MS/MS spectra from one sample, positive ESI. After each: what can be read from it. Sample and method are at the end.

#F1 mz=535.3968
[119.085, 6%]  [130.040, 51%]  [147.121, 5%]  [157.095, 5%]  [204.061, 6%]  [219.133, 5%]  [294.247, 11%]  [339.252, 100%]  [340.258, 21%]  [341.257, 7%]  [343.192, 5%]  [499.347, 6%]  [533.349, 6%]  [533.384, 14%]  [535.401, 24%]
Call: By mass alone: 130.040 C7H4N3+, 119.085 C9H11+. Formula: undetermined. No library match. Retention time: 8.6 min.

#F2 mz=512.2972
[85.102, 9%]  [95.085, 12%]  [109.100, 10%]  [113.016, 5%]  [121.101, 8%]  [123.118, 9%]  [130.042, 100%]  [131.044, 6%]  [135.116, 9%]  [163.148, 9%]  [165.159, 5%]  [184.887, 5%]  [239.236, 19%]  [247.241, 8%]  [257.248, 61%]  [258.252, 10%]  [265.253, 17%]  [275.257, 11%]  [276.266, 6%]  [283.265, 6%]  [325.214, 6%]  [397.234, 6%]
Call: By mass alone: 163.148 C12H19+, 121.101 C9H13+, 85.102 C6H13+. Ranked ion formulas (unconfirmed): C25H42N3O8+, score 0.12. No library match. Retention time: 8.8 min.

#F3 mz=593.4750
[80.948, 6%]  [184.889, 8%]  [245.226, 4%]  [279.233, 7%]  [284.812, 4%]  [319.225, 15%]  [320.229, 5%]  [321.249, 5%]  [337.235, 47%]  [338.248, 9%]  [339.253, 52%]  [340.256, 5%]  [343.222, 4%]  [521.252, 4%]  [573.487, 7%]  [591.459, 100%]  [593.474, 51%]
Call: Ranked ion formulas (unconfirmed): C34H66NaO6+, score 0.15. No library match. Retention time: 10.1 min.

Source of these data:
Organism or sample type: Homo sapiens
Mass spectrometer: maXis
Study design: Human plasma from a cohort with HIV, AIDS and depression, plus healthy participants, was profiled to test a low-biomass untargeted metabolomics protocol. Groups are defined by health status, and extraction blanks are included.
Method: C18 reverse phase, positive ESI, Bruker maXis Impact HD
Material: blood plasma
Clinical group: HIV infection
Extract: ethanol-water (9:1)
Project: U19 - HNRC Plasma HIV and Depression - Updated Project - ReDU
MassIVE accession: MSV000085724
